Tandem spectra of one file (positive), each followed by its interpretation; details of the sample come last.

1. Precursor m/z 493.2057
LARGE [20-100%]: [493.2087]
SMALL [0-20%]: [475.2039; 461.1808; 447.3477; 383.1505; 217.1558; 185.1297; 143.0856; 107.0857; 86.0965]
Small ions: 143.0856 C11H11+, 107.0857 C8H11+, 86.0965 C5H12N+. Often a marker: 86.0965 (leucine or isoleucine immonium); isomers are possible. tR 7.6 min.

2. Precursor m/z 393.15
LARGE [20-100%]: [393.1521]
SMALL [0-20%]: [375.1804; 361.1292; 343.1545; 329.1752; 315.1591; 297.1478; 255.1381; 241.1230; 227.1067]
Likely calcium adduct ion: CaC15H31NO6S+. (p = 0.69). tR 7.6 min.

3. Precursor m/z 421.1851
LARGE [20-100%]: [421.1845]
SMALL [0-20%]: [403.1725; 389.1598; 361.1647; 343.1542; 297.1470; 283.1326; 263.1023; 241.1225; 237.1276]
No annotation. tR 7.7 min.

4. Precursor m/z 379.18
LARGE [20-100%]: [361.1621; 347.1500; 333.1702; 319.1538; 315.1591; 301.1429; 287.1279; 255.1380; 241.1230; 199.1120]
Likely calcium adduct ion: CaC16H34NO4Cl+. (p = 0.54). tR 7.7 min.

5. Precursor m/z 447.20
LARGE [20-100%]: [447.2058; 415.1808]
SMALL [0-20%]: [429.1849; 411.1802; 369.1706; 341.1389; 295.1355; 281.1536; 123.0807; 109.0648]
Small ions: 123.0807 C8H11O+, 109.0648 C7H9O+. tR 7.7 min.

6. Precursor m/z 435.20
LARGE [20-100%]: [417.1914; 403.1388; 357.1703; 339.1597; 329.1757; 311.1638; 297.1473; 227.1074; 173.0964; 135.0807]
Small ions: 135.0807 C9H11O+. tR 7.7 min.

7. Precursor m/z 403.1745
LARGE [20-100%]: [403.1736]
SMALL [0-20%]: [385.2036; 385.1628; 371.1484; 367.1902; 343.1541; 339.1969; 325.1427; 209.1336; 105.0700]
Small ions: 105.0700 C8H9+. tR 7.7 min.

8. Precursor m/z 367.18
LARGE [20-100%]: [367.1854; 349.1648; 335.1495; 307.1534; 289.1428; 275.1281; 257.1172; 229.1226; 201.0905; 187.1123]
Likely calcium adduct ion: CaC18H31O5+. (p = 0.50). tR 7.8 min.

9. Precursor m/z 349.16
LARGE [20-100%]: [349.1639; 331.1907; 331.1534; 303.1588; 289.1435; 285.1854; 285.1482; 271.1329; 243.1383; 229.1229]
Likely calcium adduct ion: CaC14H31NO4S+. (p = 0.60). tR 7.8 min.

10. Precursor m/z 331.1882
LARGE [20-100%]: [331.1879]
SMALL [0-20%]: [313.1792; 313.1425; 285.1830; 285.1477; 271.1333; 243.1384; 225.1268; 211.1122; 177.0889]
No annotation. tR 7.8 min.

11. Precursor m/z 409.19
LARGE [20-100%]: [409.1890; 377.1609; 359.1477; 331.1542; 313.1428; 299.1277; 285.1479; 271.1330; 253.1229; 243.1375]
Likely calcium adduct ion: CaC17H36NO5Cl+. (p = 0.80). tR 7.9 min.

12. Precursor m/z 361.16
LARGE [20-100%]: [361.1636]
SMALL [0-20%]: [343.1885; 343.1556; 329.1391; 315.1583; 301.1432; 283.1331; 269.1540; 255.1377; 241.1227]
No confident match or formula. tR 7.9 min.

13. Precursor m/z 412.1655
LARGE [20-100%]: [412.1663; 278.1286; 107.0492]
SMALL [0-20%]: [395.1697; 394.1550; 363.1441; 335.1488; 317.1385; 288.1118; 200.0821]
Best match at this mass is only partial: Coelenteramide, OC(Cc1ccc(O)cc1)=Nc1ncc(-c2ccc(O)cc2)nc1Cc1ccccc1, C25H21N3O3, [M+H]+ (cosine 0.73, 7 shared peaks). Small ions: 107.0492 C7H7O+. tR 7.9 min.

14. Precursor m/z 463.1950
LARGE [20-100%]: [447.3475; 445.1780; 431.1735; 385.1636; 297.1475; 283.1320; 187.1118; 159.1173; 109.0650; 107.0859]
Small ions: 159.1173 C12H15+, 109.0650 C7H9O+, 107.0859 C8H11+. tR 8.0 min.

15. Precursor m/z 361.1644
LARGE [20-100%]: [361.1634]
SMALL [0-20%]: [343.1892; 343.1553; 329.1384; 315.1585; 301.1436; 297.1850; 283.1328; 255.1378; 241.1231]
No confident match or formula. tR 8.1 min.

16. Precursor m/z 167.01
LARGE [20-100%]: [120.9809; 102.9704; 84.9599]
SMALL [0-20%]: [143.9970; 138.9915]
Likely calcium adduct ion: CaC3H8N2O2Na+. (p = 0.86). tR 8.1 min.

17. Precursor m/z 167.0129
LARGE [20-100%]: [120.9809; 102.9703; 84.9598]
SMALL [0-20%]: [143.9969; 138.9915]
Likely inorganic or metal-containing ion. (p = 0.80). tR 8.2 min.

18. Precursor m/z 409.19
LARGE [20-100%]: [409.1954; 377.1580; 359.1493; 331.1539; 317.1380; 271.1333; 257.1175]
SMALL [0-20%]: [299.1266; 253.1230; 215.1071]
Likely calcium adduct ion: CaC17H36NO5Cl+. (p = 0.69). tR 8.3 min.

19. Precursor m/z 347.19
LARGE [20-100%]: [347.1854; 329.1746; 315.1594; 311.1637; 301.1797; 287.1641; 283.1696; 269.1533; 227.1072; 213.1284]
Likely calcium adduct ion: CaC16H34NO2Cl+. (p = 0.62). tR 8.3 min.

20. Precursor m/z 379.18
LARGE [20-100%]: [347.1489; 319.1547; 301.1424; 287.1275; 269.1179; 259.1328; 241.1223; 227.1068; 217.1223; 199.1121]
Likely calcium adduct ion: CaC16H34NO4Cl+. (p = 0.55). tR 8.3 min.

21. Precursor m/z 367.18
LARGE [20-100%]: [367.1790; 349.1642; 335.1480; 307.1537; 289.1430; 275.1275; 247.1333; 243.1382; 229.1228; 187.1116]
Likely calcium adduct ion: CaC18H31O5+. (p = 0.50). tR 8.3 min.

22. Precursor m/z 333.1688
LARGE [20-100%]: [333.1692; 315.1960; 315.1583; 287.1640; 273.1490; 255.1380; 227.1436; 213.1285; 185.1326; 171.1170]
Small ions: 171.1170 C13H15+. tR 8.4 min.

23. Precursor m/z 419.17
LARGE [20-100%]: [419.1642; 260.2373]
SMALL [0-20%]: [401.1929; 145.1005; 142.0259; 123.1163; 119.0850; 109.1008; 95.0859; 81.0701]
Small ions: 109.1008 C8H13+, 95.0859 C7H11+, 81.0701 C6H9+. tR 8.4 min.

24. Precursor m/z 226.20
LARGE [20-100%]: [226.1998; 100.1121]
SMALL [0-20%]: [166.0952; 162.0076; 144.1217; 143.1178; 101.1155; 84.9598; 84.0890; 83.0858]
The ion is C13H25N2O+. The selected precursor is its M+1 isotope peak. tR 8.4 min.

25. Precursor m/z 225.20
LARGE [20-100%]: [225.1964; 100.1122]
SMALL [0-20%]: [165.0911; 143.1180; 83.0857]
No annotation. tR 8.4 min.

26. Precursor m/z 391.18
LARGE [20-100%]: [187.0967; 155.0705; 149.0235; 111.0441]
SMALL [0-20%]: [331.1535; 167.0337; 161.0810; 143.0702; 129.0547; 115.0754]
Small ions: 161.0810 C7H13O4+, 155.0705 C8H11O3+, 143.0702 C7H11O3+, 129.0547 C6H9O3+, 115.0754 C6H11O2+, 111.0441 C6H7O2+. tR 8.5 min.

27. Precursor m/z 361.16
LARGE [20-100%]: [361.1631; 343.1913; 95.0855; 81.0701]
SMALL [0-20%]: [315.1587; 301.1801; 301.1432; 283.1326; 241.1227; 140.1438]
Small ions: 140.1438 C9H18N+, 95.0855 C7H11+, 81.0701 C6H9+. tR 8.5 min.

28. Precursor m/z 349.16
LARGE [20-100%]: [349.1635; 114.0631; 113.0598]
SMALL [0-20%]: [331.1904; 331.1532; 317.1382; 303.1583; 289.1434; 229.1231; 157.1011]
Small ions: 113.0598 C6H9O2+. tR 8.5 min.

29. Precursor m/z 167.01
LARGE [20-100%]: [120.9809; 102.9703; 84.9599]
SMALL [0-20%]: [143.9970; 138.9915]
Likely calcium adduct ion: CaC3H8N2O2Na+. (p = 0.86). tR 8.5 min.

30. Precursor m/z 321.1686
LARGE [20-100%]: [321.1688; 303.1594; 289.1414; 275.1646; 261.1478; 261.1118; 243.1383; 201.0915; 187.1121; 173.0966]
Unassigned. tR 8.6 min.

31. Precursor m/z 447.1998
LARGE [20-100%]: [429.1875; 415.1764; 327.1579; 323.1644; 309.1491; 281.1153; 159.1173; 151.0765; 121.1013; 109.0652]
Small ions: 159.1173 C12H15+, 121.1013 C9H13+, 109.0652 C7H9O+. tR 8.6 min.

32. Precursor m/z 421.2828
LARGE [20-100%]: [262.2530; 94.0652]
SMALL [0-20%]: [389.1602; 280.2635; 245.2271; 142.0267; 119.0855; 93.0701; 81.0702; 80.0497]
Small ions: 119.0855 C9H11+, 94.0652 C6H8N+, 93.0701 C7H9+, 81.0702 C6H9+, 80.0497 C5H6N+. tR 8.7 min.

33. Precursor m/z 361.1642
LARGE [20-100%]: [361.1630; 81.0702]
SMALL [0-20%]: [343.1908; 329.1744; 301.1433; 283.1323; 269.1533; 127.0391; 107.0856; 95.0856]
Small ions: 127.0391 C6H7O3+, 107.0856 C8H11+, 95.0856 C7H11+, 81.0702 C6H9+. tR 8.7 min.

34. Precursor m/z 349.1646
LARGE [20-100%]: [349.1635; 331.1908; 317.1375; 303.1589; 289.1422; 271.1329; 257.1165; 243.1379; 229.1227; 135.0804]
Small ions: 135.0804 C9H11O+. tR 8.7 min.

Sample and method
Source given for the study: environmental samples
Acquired on: Q Exactive
Extract: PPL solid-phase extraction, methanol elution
Material: seawater dissolved organic matter
Method: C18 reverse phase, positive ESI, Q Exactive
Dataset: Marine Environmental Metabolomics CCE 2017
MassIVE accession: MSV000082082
